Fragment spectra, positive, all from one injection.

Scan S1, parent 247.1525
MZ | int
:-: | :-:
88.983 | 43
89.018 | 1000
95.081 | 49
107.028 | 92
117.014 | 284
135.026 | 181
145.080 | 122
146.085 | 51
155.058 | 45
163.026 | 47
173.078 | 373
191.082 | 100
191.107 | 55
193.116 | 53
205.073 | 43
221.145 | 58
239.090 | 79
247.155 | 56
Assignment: C12H23O5+; most likely C12H22O5 as [M+H]+. No structure assigned. Much of the strong signal is not assigned to this ion. tR 232 s.

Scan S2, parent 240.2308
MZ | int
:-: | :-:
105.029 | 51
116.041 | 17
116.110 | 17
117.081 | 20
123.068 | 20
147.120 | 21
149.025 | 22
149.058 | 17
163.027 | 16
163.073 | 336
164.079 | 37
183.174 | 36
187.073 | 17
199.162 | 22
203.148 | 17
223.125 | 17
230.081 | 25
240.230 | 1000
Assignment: Tentative composition C15H30NO+. Possibly formed in the source. tR 220 s.

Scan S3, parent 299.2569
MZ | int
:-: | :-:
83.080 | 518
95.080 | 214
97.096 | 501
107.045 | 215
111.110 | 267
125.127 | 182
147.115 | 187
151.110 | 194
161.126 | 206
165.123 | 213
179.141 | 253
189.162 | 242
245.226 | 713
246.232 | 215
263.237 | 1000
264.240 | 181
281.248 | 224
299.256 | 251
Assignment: Tentative composition C18H35O3+. Much of the strong signal is not assigned to this ion. tR 233 s.

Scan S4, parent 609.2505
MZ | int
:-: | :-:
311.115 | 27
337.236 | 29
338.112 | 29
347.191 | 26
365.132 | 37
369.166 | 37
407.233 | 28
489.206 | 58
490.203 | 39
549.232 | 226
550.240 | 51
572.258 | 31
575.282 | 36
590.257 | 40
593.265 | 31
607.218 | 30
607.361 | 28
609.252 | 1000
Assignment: C28H42NaO13+; most likely C28H42O13 as [M+Na]+. No structure assigned. This scan alone may not settle the call. Confidence 0.90. tR 224 s.
Peak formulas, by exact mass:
369.166 C20H26NaO5+
609.252 C28H42NaO13+ (precursor)

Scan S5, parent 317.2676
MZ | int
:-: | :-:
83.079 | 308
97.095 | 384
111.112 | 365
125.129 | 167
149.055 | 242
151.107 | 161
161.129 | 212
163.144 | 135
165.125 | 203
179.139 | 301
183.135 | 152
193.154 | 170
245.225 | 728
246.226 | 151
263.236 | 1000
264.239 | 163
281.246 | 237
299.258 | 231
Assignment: Tentative composition C18H37O4+. This ion alone may not settle the call. Much of the strong signal is not assigned to this ion. tR 236 s.

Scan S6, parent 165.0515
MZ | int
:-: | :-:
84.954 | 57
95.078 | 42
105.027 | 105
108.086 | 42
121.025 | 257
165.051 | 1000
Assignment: Tentative composition C7H10NaO3+. This scan alone may not settle the call. Confidence 0.73. tR 221 s.
Peak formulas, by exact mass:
121.025 C5H6NaO2+ loss of C2H4O
165.051 C7H10NaO3+ (precursor)

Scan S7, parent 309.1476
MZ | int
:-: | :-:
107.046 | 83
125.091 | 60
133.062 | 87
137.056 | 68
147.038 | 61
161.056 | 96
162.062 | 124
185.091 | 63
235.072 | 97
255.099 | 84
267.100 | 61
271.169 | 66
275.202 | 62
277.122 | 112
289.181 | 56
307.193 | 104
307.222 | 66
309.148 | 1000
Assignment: Ion formula C20H21O3+; adduct and structure open. This scan alone may not settle the call. tR 228 s.

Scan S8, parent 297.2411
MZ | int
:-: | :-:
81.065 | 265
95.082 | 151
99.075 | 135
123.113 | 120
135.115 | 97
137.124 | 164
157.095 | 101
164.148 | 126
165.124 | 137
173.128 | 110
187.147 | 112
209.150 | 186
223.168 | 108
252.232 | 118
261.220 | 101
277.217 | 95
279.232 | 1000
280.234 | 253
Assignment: Ion formula C18H33O3+; adduct and structure open. Much of the strong signal is not assigned to this ion. tR 226 s.

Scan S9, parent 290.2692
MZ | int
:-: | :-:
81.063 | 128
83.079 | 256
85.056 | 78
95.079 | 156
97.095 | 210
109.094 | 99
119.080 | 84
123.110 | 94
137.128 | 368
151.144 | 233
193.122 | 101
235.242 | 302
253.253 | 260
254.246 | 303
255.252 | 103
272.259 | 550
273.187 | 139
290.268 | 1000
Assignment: Tentative composition C16H36NO3+. Much of the strong signal is not assigned to this ion. tR 226 s.

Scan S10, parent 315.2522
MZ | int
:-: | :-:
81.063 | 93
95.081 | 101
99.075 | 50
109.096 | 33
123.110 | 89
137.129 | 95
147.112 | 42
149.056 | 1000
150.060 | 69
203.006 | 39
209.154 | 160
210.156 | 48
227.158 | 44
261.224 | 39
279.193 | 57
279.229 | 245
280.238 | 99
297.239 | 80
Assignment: Tentative composition C18H35O4+. Much of the strong signal is not assigned to this ion. tR 226 s.

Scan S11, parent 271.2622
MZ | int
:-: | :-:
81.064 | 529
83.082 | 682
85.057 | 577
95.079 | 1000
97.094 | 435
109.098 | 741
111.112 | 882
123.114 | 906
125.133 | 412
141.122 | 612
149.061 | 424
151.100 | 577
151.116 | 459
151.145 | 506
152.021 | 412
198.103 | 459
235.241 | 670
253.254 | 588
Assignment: Tentative composition C17H35O2+. Much of the strong signal is not assigned to this ion. tR 228 s.

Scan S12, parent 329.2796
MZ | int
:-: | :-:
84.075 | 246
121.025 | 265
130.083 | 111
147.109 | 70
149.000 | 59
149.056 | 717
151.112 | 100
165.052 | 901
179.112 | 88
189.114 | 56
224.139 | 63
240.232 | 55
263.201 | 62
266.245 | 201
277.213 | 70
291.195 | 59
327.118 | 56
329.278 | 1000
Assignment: Ion formula C18H37N2O3+; adduct and structure open. Much of the strong signal is not assigned to this ion. tR 220 s.

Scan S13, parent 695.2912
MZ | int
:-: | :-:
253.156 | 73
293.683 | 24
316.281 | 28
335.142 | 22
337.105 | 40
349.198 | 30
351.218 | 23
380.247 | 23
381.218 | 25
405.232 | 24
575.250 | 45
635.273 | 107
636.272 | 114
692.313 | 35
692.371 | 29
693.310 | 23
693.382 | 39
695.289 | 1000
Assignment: Tentative composition C32H48NaO15+. This scan alone may not settle the call. Confidence 0.80. tR 230 s.
Peak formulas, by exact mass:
351.218 C20H31O5+
635.273 C32H43O13+ loss of H5NaO2
695.289 C32H48NaO15+ (precursor)

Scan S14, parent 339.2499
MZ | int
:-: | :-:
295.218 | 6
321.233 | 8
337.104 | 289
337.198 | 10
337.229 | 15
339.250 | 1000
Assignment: Tentative composition C18H36NaO4+. tR 233 s.

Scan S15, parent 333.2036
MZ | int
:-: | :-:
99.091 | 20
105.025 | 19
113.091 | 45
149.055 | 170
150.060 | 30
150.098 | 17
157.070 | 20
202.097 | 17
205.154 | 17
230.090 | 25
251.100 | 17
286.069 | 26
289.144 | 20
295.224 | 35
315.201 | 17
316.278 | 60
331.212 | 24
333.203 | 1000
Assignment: Tentative composition C20H29O4+. This scan alone may not settle the call. tR 229 s.

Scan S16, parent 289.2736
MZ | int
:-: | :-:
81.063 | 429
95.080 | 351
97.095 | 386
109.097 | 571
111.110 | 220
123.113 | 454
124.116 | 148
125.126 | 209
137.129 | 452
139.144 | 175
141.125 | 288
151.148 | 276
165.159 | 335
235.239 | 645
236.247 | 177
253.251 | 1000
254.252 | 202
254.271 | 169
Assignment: C17H37O3+; most likely C17H36O3 as [M+H]+. No structure assigned. Much of the strong signal is not assigned to this ion. tR 228 s.

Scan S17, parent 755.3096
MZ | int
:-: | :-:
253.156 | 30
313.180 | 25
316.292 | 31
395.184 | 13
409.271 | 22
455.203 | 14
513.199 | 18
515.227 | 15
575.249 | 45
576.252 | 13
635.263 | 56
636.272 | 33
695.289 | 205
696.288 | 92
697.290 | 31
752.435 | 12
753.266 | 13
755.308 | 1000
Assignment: Tentative composition C34H52NaO17+. Confidence 0.67. tR 231 s.
Peak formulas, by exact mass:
313.180 C20H25O3+
755.308 C34H52NaO17+ (precursor)

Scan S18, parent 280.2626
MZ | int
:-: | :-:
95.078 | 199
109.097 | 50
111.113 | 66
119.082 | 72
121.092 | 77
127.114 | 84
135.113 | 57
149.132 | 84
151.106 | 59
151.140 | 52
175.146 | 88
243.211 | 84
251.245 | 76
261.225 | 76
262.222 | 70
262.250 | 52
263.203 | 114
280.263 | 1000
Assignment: Tentative composition C18H34NO+. This scan alone may not settle the call. tR 231 s.

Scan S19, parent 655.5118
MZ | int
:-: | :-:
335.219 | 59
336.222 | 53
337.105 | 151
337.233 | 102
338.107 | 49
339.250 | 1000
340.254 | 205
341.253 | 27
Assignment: Tentative composition C36H72NaO8+. Confidence 0.86. tR 237 s.

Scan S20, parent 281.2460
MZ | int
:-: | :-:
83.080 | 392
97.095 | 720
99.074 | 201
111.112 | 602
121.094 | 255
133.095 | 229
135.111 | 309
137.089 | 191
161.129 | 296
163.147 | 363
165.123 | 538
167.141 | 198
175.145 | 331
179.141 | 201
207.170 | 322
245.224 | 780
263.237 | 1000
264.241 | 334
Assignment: Tentative composition C18H33O2+. Much of the strong signal is not assigned to this ion. tR 237 s.

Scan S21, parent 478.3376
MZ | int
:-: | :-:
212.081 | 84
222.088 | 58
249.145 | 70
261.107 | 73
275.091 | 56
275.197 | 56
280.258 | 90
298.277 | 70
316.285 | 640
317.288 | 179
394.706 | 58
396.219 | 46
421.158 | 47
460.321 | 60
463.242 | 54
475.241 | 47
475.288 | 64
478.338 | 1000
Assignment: A weak lead: HexCer 18:0;O2, C24H47NO8, [M+H]+. Confidence 0.52. tR 225 s.
Peak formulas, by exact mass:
249.145 C15H21O3+
316.285 C18H38NO3+
460.321 C24H46NO7+ loss of H2O
478.338 C24H48NO8+ (precursor)

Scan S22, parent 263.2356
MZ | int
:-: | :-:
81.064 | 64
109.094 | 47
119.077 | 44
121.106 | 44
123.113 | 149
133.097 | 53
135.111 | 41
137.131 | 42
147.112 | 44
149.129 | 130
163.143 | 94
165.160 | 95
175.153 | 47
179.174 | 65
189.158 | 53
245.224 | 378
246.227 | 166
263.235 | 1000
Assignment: Ion formula C18H31O+; adduct and structure open. tR 234 s.

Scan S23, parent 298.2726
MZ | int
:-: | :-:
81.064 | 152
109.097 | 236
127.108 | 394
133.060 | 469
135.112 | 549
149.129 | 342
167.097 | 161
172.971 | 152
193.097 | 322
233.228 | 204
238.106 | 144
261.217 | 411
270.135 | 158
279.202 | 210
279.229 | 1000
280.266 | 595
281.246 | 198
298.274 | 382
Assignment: Tentative composition C18H36NO2+. Much of the strong signal is not assigned to this ion. tR 231 s.

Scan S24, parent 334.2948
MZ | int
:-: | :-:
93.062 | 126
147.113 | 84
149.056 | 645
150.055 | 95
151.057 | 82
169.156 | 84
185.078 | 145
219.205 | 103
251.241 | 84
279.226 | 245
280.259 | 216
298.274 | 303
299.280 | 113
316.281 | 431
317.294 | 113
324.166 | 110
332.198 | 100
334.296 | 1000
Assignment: Tentative composition C18H40NO4+. tR 230 s.

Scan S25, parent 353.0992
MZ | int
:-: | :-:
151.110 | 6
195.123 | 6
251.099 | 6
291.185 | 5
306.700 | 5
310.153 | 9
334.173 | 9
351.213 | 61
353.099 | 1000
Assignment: Ion formula C18H18NaO6+; adduct and structure open. This ion alone may not settle the call. tR 220 s.

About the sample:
Species: Homo sapiens
Instrument: maXis
Clinical group: healthy
Material: skin
Project: DrugMetabolism
MassIVE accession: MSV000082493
